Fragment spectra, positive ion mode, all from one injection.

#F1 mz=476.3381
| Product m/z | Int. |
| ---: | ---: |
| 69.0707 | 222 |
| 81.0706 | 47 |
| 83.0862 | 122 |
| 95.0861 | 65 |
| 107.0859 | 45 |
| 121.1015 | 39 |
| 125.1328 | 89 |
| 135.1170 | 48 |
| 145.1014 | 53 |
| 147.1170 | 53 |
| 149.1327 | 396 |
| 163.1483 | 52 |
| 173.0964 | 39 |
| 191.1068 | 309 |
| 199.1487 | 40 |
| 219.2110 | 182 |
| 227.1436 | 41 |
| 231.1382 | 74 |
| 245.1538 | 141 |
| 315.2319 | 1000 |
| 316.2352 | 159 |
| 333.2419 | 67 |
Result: By mass alone: 163.1483 C12H19+, 147.1170 C11H15+, 145.1014 C11H13+, 125.1328 C9H17+, 95.0861 C7H11+, 83.0862 C6H11+, 69.0707 C5H9+. RT 48.4 min.

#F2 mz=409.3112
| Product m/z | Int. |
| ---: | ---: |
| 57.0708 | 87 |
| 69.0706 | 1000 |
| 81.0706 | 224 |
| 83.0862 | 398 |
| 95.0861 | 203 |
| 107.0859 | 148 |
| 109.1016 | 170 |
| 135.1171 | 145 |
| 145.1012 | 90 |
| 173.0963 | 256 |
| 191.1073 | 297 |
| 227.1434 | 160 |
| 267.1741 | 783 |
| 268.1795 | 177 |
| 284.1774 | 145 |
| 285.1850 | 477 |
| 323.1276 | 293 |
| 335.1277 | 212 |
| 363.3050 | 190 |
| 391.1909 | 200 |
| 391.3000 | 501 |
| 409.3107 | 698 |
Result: By mass alone: 145.1012 C11H13+, 109.1016 C8H13+, 107.0859 C8H11+, 95.0861 C7H11+, 83.0862 C6H11+, 81.0706 C6H9+, 69.0706 C5H9+, 57.0708 C4H9+. RT 48.0 min.

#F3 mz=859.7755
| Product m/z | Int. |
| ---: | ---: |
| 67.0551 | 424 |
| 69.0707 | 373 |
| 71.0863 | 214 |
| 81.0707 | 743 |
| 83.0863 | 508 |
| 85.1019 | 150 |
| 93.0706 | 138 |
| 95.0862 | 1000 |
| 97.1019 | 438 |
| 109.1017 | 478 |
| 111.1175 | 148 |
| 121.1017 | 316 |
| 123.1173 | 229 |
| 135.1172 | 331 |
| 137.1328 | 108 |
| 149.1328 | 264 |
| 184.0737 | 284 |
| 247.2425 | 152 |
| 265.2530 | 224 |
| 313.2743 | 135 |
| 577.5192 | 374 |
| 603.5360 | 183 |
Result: By mass alone: 137.1328 C10H17+, 123.1173 C9H15+, 121.1017 C9H13+, 111.1175 C8H15+, 109.1017 C8H13+, 97.1019 C7H13+, 95.0862 C7H11+, 93.0706 C7H9+, 85.1019 C6H13+, 83.0863 C6H11+, 81.0707 C6H9+, 71.0863 C5H11+, 69.0707 C5H9+, 67.0551 C5H7+. RT 48.3 min.

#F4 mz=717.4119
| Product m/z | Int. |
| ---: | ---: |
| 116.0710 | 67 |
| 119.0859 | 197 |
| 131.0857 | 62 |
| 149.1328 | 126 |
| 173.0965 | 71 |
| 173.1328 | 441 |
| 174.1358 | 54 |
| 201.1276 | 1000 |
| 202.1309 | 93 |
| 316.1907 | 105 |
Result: By mass alone: 173.1328 C13H17+, 131.0857 C10H11+, 119.0859 C9H11+, 116.0710 C5H10NO2+. RT 48.0 min.

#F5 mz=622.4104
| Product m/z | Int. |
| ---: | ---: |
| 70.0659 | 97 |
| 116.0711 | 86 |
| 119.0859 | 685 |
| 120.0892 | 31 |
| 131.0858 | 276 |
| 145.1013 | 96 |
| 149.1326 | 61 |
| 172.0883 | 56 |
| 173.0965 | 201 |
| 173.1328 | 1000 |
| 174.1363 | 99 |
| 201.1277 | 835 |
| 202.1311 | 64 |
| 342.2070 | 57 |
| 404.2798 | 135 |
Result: By mass alone: 173.1328 C13H17+, 145.1013 C11H13+, 131.0858 C10H11+, 119.0859 C9H11+, 116.0711 C5H10NO2+, 70.0659 C4H8N+. RT 48.3 min.

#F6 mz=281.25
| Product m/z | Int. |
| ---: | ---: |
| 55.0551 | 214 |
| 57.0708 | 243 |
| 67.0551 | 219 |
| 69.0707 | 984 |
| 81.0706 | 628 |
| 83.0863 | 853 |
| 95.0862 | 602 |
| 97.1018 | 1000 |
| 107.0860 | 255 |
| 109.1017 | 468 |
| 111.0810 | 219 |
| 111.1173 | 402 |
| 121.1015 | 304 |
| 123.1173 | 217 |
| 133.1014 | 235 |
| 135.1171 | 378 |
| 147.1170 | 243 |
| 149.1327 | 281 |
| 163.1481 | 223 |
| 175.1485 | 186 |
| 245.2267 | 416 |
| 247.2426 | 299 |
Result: By mass alone: 111.0810 C7H11O+, 97.1018 C7H13+, 95.0862 C7H11+, 83.0863 C6H11+, 81.0706 C6H9+, 69.0707 C5H9+, 67.0551 C5H7+, 57.0708 C4H9+, 55.0551 C4H7+. RT 48.3 min.

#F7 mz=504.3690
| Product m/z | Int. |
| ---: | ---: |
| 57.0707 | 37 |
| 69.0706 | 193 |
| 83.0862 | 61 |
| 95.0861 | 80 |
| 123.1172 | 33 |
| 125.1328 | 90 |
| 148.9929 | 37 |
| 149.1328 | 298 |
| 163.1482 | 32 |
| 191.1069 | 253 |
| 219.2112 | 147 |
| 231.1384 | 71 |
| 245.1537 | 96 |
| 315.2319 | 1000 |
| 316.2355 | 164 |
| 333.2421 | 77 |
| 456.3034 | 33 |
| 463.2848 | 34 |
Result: By mass alone: 125.1328 C9H17+, 95.0861 C7H11+, 83.0862 C6H11+, 69.0706 C5H9+. RT 48.3 min.

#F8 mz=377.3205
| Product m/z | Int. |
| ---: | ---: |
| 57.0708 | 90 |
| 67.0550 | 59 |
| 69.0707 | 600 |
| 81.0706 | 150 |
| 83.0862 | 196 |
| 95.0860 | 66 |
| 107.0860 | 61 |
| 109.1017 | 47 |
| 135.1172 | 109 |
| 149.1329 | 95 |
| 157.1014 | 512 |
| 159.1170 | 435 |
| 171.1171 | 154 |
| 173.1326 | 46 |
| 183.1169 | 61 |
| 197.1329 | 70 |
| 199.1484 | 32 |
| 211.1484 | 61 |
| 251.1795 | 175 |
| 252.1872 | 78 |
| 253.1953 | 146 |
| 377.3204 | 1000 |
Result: By mass alone: 173.1326 C13H17+, 171.1171 C13H15+, 159.1170 C12H15+, 157.1014 C12H13+, 109.1017 C8H13+, 107.0860 C8H11+, 95.0860 C7H11+, 83.0862 C6H11+, 81.0706 C6H9+, 69.0707 C5H9+, 67.0550 C5H7+, 57.0708 C4H9+. RT 48.2 min.

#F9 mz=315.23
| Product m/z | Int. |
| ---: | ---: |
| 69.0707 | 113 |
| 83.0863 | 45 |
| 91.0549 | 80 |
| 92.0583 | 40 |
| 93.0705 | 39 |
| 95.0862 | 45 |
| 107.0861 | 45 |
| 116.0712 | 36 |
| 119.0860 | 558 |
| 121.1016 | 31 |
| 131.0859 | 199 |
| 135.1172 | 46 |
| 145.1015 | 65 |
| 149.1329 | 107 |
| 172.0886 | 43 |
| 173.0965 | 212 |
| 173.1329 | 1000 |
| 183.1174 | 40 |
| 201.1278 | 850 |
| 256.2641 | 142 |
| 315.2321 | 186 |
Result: By mass alone: 119.0860 C9H11+, 91.0549 C7H7+, 69.0707 C5H9+. RT 47.8 min.

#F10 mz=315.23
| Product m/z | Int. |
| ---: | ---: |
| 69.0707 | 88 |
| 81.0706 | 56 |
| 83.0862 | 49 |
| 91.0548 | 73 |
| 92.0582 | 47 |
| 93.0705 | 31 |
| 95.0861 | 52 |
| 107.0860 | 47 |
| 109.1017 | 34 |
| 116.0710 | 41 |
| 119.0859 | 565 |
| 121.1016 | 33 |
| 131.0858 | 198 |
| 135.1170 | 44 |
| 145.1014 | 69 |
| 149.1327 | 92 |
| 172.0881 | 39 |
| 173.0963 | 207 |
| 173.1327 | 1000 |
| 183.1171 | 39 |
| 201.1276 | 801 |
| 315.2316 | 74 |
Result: By mass alone: 119.0859 C9H11+, 95.0861 C7H11+, 91.0548 C7H7+, 81.0706 C6H9+, 69.0707 C5H9+. RT 48.3 min.

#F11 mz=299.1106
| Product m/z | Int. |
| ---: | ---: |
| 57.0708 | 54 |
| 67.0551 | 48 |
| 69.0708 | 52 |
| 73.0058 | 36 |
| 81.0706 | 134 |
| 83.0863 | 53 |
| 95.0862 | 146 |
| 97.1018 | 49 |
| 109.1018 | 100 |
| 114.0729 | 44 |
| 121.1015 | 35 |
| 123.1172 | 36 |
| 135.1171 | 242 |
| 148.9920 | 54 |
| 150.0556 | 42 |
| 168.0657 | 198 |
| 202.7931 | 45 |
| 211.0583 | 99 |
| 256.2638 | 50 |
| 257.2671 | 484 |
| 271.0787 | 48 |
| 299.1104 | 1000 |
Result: By mass alone: 121.1015 C9H13+, 109.1018 C8H13+, 97.1018 C7H13+, 95.0862 C7H11+, 83.0863 C6H11+, 81.0706 C6H9+, 69.0708 C5H9+, 67.0551 C5H7+, 57.0708 C4H9+. RT 48.2 min.

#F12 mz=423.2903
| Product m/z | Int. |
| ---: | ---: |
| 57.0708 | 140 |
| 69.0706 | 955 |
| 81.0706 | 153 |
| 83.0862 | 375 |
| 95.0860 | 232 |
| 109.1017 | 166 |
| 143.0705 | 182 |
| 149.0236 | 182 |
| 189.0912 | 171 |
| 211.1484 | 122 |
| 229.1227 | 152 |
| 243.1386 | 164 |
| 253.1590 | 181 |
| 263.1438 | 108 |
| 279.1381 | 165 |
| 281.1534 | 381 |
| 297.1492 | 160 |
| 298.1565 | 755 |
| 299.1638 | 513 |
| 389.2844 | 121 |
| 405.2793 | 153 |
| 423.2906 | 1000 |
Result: By mass alone: 109.1017 C8H13+, 95.0860 C7H11+, 83.0862 C6H11+, 81.0706 C6H9+, 69.0706 C5H9+, 57.0708 C4H9+. RT 48.4 min.

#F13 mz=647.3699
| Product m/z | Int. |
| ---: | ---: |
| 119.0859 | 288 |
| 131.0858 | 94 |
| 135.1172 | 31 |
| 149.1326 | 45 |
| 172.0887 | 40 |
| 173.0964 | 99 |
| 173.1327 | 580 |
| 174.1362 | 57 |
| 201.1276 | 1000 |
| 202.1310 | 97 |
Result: By mass alone: 173.1327 C13H17+, 131.0858 C10H11+, 119.0859 C9H11+. RT 48.4 min.

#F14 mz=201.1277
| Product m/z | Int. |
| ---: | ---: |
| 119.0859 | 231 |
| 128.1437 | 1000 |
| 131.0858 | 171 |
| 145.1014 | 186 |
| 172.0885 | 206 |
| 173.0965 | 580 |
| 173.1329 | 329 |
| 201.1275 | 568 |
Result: By mass alone: 173.1329 C13H17+, 145.1014 C11H13+, 131.0858 C10H11+, 128.1437 C8H18N+, 119.0859 C9H11+. RT 48.0 min.

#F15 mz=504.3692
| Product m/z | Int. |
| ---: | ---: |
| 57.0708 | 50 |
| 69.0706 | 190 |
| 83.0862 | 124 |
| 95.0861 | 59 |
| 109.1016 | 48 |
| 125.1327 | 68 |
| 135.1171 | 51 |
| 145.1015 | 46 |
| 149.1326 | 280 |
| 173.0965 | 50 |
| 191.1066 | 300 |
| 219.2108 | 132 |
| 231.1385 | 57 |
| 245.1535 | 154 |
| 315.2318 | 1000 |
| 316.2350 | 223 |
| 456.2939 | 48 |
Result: By mass alone: 125.1327 C9H17+, 95.0861 C7H11+, 83.0862 C6H11+, 69.0706 C5H9+, 57.0708 C4H9+. RT 47.8 min.

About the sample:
Organism or sample type: Aspergillus aculeatus
Instrument: Q Exactive
Study design: Fungal artificial chromosome mass spectrometry (FAC-MS) study in which Aspergillus species extracts are used to detect metabolites from heterologously expressed biosynthetic gene clusters. Runs cover A. aculeatus, A. terreus and A. wentii, four each.
Title: FAC-MS A terreus
